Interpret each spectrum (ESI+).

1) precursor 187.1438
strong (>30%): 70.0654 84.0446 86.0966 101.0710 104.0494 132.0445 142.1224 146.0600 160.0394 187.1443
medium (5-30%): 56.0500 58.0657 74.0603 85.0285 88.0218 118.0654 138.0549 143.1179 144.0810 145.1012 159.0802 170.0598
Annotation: Best ion formula, uncertain: C9H19N2O2+. This spectrum alone may not be enough to confirm it. It comes off at 164 s.
Annotated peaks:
  56.0500 C3H6N+ (C6H13NO2 lost)
  58.0657 C3H8N+ (C6H11NO2 lost)
  70.0654 C4H8N+ (C5H11NO2 lost)
  74.0603 C3H8NO+ (C6H11NO lost)
  84.0446 C4H6NO+ (C5H13NO lost)
  85.0285 C4H5O2+ (C5H14N2 lost)
  86.0966 C5H12N+ (C4H7NO2 lost)
  101.0710 C4H9N2O+ (C5H10O lost)
  142.1224 C8H16NO+ (CH3NO lost)
  143.1179 C7H15N2O+ (C2H4O lost)
  187.1443 C9H19N2O2+ precursor

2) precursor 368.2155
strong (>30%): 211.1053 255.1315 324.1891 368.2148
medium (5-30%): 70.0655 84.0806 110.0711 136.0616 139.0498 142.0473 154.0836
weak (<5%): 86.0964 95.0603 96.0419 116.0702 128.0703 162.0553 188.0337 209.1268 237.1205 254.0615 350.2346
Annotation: Best ion formula, uncertain: C16H31N3NaO5+. This scan alone may not settle the call. It comes off at 163 s.
Annotated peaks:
  70.0655 C4H8N+
  84.0806 C5H10N+
  86.0964 C5H12N+
  95.0603 C5H7N2+
  96.0419 C3H7NNaO+
  110.0711 C5H8N3+
  116.0702 C5H10NO2+
  128.0703 C6H10NO2+
  139.0498 C6H7N2O2+
  142.0473 C4H9NNaO3+
  154.0836 C6H13NNaO2+
  162.0553 C9H8NO2+
  209.1268 C9H18N2NaO2+ (C7H13NO3 lost)
  211.1053 C8H16N2NaO3+ (C8H15NO2 lost)
  237.1205 C10H18N2NaO3+ (C6H13NO2 lost)
  255.1315 C10H20N2NaO4+ (C6H11NO lost)
  324.1891 C14H27N3NaO4+ (C2H4O lost)
  368.2148 C16H31N3NaO5+ precursor

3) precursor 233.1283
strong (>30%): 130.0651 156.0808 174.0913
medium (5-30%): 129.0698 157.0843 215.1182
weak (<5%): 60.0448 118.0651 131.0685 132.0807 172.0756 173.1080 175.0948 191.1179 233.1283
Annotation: Tentatively N-acetyl-l-tryptophanol, CC(=O)NC(CO)Cc1c[nH]c2ccccc12 (C13H16N2O2, [M+H]+). Likely class: Indoles and derivatives. It comes off at 167 s.
Structure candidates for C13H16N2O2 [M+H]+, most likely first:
  N-acetyl-l-tryptophanol, CC(=O)NC(CO)Cc1c[nH]c2ccccc12, p=0.62
  not listed, p=0.38
Annotated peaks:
  129.0698 C10H9+ (C3H8N2O2 lost)
  130.0651 C9H8N+ (C4H9NO2 lost)
  156.0808 C11H10N+ (C2H7NO2 lost)
  174.0913 C11H12NO+ (C2H5NO lost)
  215.1182 C13H15N2O+ (H2O lost)
  233.1283 C13H17N2O2+ precursor

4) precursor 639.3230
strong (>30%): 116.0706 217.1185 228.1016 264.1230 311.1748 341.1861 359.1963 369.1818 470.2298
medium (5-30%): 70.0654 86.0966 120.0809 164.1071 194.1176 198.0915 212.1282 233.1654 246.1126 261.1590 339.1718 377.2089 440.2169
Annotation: C30H47N4O11+; most likely C30H46N4O11 as [M+H]+. No structure assigned. It comes off at 165 s.
Structure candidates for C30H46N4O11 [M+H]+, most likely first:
  CC(C)CC(NC(=O)C(Cc1ccccc1)NCC(=O)C(O)C(O)C(O)CO)C(=O)NC(C(=O)N1CCCC1C(=O)O)C(C)O (in silico), p=0.11
  not listed, p=0.89
Annotated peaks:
  70.0654 C4H8N+
  86.0966 C5H12N+
  116.0706 C5H10NO2+
  120.0809 C8H10N+
  164.1071 C10H14NO+
  194.1176 C11H16NO2+
  198.0915 C13H12NO+
  212.1282 C11H18NO3+
  217.1185 C9H17N2O4+
  228.1016 C14H14NO2+
  233.1654 C14H21N2O+
  246.1126 C14H16NO3+
  261.1590 C15H21N2O2+
  264.1230 C14H18NO4+
  311.1748 C19H23N2O2+
  339.1718 C23H21N3+•
  341.1861 C20H25N2O3+
  359.1963 C20H27N2O4+
  369.1818 C21H25N2O4+
  440.2169 C21H32N2O8+•
  470.2298 C27H34O7+•

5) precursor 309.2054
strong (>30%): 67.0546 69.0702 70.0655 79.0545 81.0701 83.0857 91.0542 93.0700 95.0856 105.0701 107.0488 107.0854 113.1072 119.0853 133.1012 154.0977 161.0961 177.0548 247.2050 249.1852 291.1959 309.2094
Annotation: Losses from the precursor: H2O to 291.1959, C2H4O2 to 249.1852. Small ions: 154.0977 C7H12N3O+, 133.1012 C10H13+, 119.0853 C9H11+, 113.1072 C6H13N2+, 107.0854 C8H11+, 107.0488 C7H7O+, 105.0701 C8H9+, 95.0856 C7H11+, 93.0700 C7H9+, 91.0542 C7H7+, 83.0857 C6H11+, 81.0701 C6H9+, 79.0545 C6H7+, 70.0655 C4H8N+, 69.0702 C5H9+, 67.0546 C5H7+. Commonly read as 91.0542 (benzyl or tropylium), 70.0655 (proline immonium), though other structures fit. No confident formula. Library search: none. It comes off at 166 s.

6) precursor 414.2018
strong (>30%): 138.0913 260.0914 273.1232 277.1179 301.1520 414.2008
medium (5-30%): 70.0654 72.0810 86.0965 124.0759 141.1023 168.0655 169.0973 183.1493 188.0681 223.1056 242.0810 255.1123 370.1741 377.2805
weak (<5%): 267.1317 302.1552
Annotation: Small ions: 169.0973 C8H13N2O2+, 168.0655 C8H10NO3+, 141.1023 C7H13N2O+, 138.0913 C8H12NO+, 124.0759 C7H10NO+, 86.0965 C5H12N+, 72.0810 C4H10N+, 70.0654 C4H8N+. Commonly read as 86.0965 (leucine or isoleucine immonium), 70.0654 (proline immonium), though other structures fit. No confident formula. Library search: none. It comes off at 168 s.

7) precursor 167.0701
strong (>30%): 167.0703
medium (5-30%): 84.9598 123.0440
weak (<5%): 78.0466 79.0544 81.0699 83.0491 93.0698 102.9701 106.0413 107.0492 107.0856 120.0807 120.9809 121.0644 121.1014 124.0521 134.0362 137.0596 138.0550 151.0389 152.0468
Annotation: Losses from the precursor: C2H4O2 to 107.0492. Small ions: 138.0550 C7H8NO2+, 123.0440 C7H7O2+, 107.0856 C8H11+, 107.0492 C7H7O+, 83.0491 C5H7O+, 81.0699 C6H9+, 79.0544 C6H7+. No confident formula. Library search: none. It comes off at 167 s.

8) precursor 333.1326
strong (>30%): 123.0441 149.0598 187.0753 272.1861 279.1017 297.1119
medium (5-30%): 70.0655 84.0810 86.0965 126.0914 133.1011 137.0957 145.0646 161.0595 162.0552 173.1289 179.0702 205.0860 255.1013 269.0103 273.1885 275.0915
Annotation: Losses from the precursor: 2 H2O to 297.1119, 3 H2O to 279.1017, C6H10O4 to 187.0753. Small ions: 173.1289 C8H17N2O2+, 133.1011 C10H13+, 126.0914 C7H12NO+, 123.0441 C7H7O2+, 86.0965 C5H12N+, 84.0810 C5H10N+, 70.0655 C4H8N+. Commonly read as 86.0965 (leucine or isoleucine immonium), 84.0810 (lysine or pipecolate immonium), 70.0655 (proline immonium), though other structures fit. No confident formula. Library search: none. It comes off at 162 s.

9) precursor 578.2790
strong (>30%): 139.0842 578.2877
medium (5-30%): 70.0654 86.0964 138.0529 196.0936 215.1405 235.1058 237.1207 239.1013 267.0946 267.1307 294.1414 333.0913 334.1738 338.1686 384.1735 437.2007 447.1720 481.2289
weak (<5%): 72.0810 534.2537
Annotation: Small ions: 86.0964 C5H12N+, 72.0810 C4H10N+, 70.0654 C4H8N+. Commonly read as 86.0964 (leucine or isoleucine immonium), 70.0654 (proline immonium), though other structures fit. No confident formula. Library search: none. It comes off at 168 s.

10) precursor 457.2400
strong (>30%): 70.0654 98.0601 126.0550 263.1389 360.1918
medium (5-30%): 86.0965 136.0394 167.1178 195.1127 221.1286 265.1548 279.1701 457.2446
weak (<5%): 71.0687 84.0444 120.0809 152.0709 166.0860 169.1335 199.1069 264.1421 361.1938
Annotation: Best ion formula, uncertain: C19H33N6O7+. This spectrum alone may not be enough to confirm it. It comes off at 164 s.
Annotated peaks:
  70.0654 C4H8N+
  86.0965 C5H12N+
  98.0601 C5H8NO+
  126.0550 C6H8NO2+
  136.0394 C7H6NO2+
  167.1178 C9H15N2O+
  195.1127 C10H15N2O2+
  221.1286 C12H17N2O2+
  263.1389 C14H19N2O3+ (C5H14N4O4 lost)
  265.1548 C14H21N2O3+ (C5H12N4O4 lost)
  279.1701 C15H23N2O3+ (C4H10N4O4 lost)
  360.1918 C17H24N6O3+•
  457.2446 C19H33N6O7+ precursor

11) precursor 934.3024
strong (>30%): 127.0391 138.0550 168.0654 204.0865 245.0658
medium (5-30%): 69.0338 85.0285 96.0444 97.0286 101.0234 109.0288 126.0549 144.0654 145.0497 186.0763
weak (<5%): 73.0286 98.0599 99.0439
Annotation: Small ions: 168.0654 C8H10NO3+, 145.0497 C6H9O4+, 144.0654 C6H10NO3+, 138.0550 C7H8NO2+, 127.0391 C6H7O3+, 126.0549 C6H8NO2+, 109.0288 C6H5O2+, 101.0234 C4H5O3+, 97.0286 C5H5O2+, 96.0444 C5H6NO+, 85.0285 C4H5O2+, 69.0338 C4H5O+. No confident formula. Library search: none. It comes off at 166 s.

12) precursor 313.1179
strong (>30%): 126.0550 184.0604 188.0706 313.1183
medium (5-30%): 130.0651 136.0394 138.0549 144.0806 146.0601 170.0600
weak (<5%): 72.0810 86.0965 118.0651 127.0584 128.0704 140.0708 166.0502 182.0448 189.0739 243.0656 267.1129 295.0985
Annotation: Tentatively Calipyridone C, Cc1cc(O)cc(=O)n1C(Cc1c[nH]c2ccccc12)C(=O)O (C17H16N2O4, [M+H]+). It comes off at 163 s.
Structure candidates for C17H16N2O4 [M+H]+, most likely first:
  Calipyridone C, Cc1cc(O)cc(=O)n1C(Cc1c[nH]c2ccccc12)C(=O)O, p=0.51
  2-(2,6-dihydroxyanilino)-3-(1H-indol-3-yl)propanoic acid, O=C(O)C(Cc1c[nH]c2ccccc12)Nc1c(O)cccc1O, p=0.03
  not listed, p=0.46
Annotated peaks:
  126.0550 C6H8NO2+ (C11H9NO2 lost)
  128.0704 C6H10NO2+ (C11H7NO2 lost)
  130.0651 C9H8N+ (C8H9NO4 lost)
  136.0394 C7H6NO2+ (C10H11NO2 lost)
  138.0549 C7H8NO2+ (C10H9NO2 lost)
  140.0708 C7H10NO2+ (C10H7NO2 lost)
  144.0806 C10H10N+ (C7H7NO4 lost)
  146.0601 C9H8NO+ (C8H9NO3 lost)
  170.0600 C11H8NO+ (C6H9NO3 lost)
  184.0604 C8H10NO4+ (C9H7N lost)
  188.0706 C11H10NO2+ (C6H7NO2 lost)
  313.1183 C17H17N2O4+ precursor

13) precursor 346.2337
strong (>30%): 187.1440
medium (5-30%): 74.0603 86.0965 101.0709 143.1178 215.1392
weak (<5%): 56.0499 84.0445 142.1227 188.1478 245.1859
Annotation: [M+H]+ of C16H31N3O5; a weak lead is Thr-Leu-Ile, CCC(C)C(NC(=O)C(CC(C)C)NC(=O)C(N)C(C)O)C(=O)O or something close to it. Likely class: Polypeptides. It comes off at 162 s.
Structure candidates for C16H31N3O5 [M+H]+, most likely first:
  Thr-Ile-Ile, CCC(C)C(NC(=O)C(NC(=O)C(N)C(C)O)C(C)CC)C(=O)O, p=0.13
  Thr-Ile-Leu, CCC(C)C(NC(=O)C(N)C(C)O)C(=O)NC(CC(C)C)C(=O)O, p=0.07
  Thr-Leu-Ile, CCC(C)C(NC(=O)C(CC(C)C)NC(=O)C(N)C(C)O)C(=O)O, p=0.05
  not listed, p=0.75
Annotated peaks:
  74.0603 C3H8NO+
  86.0965 C5H12N+
  101.0709 C4H9N2O+
  142.1227 C8H16NO+
  143.1178 C7H15N2O+
  187.1440 C9H19N2O2+ (C7H13NO3 lost)
  215.1392 C10H19N2O3+ (C6H13NO2 lost)

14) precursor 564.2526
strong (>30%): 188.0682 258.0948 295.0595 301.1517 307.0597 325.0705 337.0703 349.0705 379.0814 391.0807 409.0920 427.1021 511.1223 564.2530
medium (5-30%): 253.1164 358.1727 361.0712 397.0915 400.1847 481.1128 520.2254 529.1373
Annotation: Composition C25H39N3NaO10+; not identified further. Another ion of the same compound would help confirm this. It comes off at 164 s.

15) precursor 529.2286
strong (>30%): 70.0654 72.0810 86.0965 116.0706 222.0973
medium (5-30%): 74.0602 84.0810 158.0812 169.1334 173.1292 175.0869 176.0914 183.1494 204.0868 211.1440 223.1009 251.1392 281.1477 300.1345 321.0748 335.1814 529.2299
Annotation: Small ions: 169.1334 C9H17N2O+, 158.0812 C7H12NO3+, 116.0706 C5H10NO2+, 86.0965 C5H12N+, 84.0810 C5H10N+, 74.0602 C3H8NO+, 72.0810 C4H10N+, 70.0654 C4H8N+. Commonly read as 86.0965 (leucine or isoleucine immonium), 70.0654 (proline immonium), though other structures fit. Formula candidates: C26H33N4O8+ 0.13. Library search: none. It comes off at 169 s.

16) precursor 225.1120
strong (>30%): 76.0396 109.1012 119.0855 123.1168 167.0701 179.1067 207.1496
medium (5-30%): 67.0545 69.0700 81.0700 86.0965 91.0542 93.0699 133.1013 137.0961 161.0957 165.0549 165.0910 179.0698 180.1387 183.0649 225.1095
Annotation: Losses from the precursor: CH2O2 to 179.1067, C2H6O to 179.0698, C2H4O2 to 165.0910, CH2O2 + H2O to 161.0957. Small ions: 137.0961 C9H13O+, 133.1013 C10H13+, 123.1168 C9H15+, 119.0855 C9H11+, 109.1012 C8H13+, 93.0699 C7H9+, 91.0542 C7H7+, 86.0965 C5H12N+, 81.0700 C6H9+, 76.0396 C2H6NO2+, 69.0700 C5H9+, 67.0545 C5H7+. Commonly read as 91.0542 (benzyl or tropylium), 86.0965 (leucine or isoleucine immonium), though other structures fit. No confident formula. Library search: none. It comes off at 165 s.

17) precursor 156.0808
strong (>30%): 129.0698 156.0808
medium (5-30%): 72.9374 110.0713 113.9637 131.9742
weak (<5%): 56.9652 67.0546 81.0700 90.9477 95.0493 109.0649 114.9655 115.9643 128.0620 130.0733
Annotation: Best ion formula, uncertain: C11H10N+. May be an in-source fragment. It comes off at 167 s.
Annotated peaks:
  129.0698 C10H9+ (HCN lost)
  156.0808 C11H10N+ precursor

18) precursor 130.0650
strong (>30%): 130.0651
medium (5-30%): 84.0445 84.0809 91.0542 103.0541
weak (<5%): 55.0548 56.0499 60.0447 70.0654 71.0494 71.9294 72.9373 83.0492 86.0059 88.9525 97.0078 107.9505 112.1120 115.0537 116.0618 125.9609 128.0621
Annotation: Best ion formula, uncertain: C9H8N+. May be an in-source fragment. It comes off at 169 s.

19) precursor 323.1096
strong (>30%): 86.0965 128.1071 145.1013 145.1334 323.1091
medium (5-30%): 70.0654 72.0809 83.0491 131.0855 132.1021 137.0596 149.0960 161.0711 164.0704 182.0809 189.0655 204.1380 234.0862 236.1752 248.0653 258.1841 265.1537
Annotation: Small ions: 149.0960 C10H13O+, 145.1334 C7H17N2O+, 145.1013 C11H13+, 132.1021 C6H14NO2+, 131.0855 C10H11+, 86.0965 C5H12N+, 83.0491 C5H7O+, 72.0809 C4H10N+, 70.0654 C4H8N+. Commonly read as 86.0965 (leucine or isoleucine immonium), 70.0654 (proline immonium), though other structures fit. No confident formula. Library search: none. It comes off at 169 s.

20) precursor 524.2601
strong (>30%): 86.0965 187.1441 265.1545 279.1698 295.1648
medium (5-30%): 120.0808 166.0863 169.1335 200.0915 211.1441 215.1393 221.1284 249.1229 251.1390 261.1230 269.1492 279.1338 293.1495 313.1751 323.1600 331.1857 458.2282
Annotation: Best ion formula, uncertain: C25H38N3O9+. Another ion of the same compound would help confirm this. It comes off at 164 s.
Annotated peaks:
  86.0965 C5H12N+
  120.0808 C8H10N+
  166.0863 C9H12NO2+
  169.1335 C9H17N2O+
  187.1441 C9H19N2O2+
  200.0915 C9H14NO4+
  211.1441 C11H19N2O2+
  215.1393 C10H19N2O3+
  221.1284 C12H17N2O2+
  249.1229 C13H17N2O3+
  251.1390 C13H19N2O3+
  261.1230 C14H17N2O3+
  265.1545 C14H21N2O3+
  269.1492 C13H21N2O4+
  279.1338 C14H19N2O4+
  279.1698 C15H23N2O3+
  293.1495 C15H21N2O4+
  295.1648 C15H23N2O4+
  313.1751 C15H25N2O5+
  323.1600 C16H23N2O5+
  331.1857 C15H27N2O6+ (C10H11NO3 lost)
  458.2282 C24H32N3O6+ (CH6O3 lost)

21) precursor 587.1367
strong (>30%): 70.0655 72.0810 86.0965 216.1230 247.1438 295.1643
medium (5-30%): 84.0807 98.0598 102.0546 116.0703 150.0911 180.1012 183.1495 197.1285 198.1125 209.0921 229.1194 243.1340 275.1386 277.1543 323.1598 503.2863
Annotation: Small ions: 150.0911 C9H12NO+, 116.0703 C5H10NO2+, 102.0546 C4H8NO2+, 98.0598 C5H8NO+, 86.0965 C5H12N+, 84.0807 C5H10N+, 72.0810 C4H10N+, 70.0655 C4H8N+. Commonly read as 86.0965 (leucine or isoleucine immonium), 84.0807 (lysine or pipecolate immonium), 70.0655 (proline immonium), though other structures fit. No confident formula. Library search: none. It comes off at 163 s.

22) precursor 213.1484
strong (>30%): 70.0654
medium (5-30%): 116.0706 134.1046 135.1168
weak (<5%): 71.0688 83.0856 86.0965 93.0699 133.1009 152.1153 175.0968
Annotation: Small ions: 135.1168 C10H15+. No confident formula. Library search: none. It comes off at 162 s.

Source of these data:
Sample origin: Homo sapiens
MS platform: Q Exactive
Preparation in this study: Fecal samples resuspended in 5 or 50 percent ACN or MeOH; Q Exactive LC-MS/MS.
Extract: 5% acetonitrile
Material: feces
Project: Fecal characterization test dataset
Keywords: feces
